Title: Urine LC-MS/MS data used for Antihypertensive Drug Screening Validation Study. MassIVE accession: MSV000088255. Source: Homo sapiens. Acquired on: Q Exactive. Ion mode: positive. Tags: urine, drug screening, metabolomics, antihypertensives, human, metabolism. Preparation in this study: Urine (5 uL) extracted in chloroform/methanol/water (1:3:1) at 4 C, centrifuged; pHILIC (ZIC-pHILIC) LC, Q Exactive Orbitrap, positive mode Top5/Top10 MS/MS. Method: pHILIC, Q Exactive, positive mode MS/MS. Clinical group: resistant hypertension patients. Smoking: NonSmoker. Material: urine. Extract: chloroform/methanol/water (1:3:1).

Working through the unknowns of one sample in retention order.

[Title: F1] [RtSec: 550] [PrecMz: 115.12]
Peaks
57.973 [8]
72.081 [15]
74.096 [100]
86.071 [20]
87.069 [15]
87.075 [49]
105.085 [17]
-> Not annotated.

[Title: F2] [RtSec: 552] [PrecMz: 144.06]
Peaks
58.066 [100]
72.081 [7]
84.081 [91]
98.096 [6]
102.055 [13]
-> Small ions: 84.081 C5H10N+, 58.066 C3H8N+. Often a marker: 84.081 (lysine or pipecolate immonium); isomers are possible.

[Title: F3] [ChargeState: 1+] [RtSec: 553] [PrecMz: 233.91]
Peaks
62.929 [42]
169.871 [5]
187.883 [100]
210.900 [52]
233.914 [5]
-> Likely inorganic or metal-containing ion.
